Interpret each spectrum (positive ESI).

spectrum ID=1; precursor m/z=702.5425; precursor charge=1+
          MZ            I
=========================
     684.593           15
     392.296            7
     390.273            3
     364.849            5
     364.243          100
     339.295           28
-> Ion formula C39H77NO7P+; adduct and structure open. This scan alone may not settle the call. Observed at 2992 s.

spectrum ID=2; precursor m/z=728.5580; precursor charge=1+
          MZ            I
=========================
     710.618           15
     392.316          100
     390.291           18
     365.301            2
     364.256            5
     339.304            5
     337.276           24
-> Ion formula probably C41H79NO7P+. This scan alone may not settle the call. Observed at 2998 s.
Peaks: 337.276 C24H35N+• | 339.304 C25H39+ | 392.316 C24H42NO3+

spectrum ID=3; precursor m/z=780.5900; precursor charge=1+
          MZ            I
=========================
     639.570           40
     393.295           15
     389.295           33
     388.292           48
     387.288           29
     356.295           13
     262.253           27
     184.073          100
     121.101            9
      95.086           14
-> Ion formula probably C45H83NO7P+. Likely class: Glycerophospholipids. Observed at 2998 s.
Peaks: 95.086 C7H11+ | 121.101 C9H13+ | 184.073 C5H15NO4P+ | 262.253 C18H32N+ | 356.295 C24H38NO+ | 387.288 C25H39O3+ | 639.570 C43H75O3+

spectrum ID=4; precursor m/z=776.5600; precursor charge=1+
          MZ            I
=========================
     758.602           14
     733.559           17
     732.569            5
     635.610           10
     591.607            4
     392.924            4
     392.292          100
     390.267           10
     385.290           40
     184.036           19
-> Ion formula probably C45H79NO7P+. This scan alone may not settle the call. Observed at 3007 s.
Peaks: 385.290 C29H37+ | 392.292 C20H43NO4P+ | 732.569 C44H79NO5P+ (loss of CO2)

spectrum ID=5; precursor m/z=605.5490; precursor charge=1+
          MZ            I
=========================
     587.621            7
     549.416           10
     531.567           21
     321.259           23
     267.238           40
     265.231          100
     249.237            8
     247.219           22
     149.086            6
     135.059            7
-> Ion formula probably C39H73O4+. This scan alone may not settle the call. Much of the strong signal is not assigned to this ion. Observed at 3011 s.

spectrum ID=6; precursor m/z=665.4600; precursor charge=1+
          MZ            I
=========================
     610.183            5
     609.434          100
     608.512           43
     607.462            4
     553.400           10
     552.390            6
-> Ion formula probably C42H64O4P+. The selected precursor is its M+2 isotope peak. Observed at 3020 s.

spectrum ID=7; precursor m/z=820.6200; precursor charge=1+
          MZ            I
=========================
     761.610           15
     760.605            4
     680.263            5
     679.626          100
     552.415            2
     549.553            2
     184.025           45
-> Ion formula probably C48H87NO7P+. This scan alone may not settle the call. Observed at 3021 s.
Peaks: 761.610 C46H84NO5P+•

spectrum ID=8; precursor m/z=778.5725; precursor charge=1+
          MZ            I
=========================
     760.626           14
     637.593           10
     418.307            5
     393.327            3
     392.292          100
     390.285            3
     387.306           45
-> Ion formula probably C45H81NO7P+. Observed at 3028 s.
Peaks: 387.306 C29H39+ | 392.292 C20H43NO4P+ | 418.307 C22H45NO4P+ | 637.593 C44H77O2+

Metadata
Organism or sample type: Homo sapiens
MS platform: LTQ Orbitrap Velos
Preparation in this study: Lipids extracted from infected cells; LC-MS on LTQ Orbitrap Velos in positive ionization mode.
Material: cells
Time: 48 h post-infection
Treatment: icSARS-CoV delta ORF6 mutant infection
Strain: 2B4
Dose: MOI 5
Method: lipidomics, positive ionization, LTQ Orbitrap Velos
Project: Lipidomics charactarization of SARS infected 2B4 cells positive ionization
Keywords: proteomics
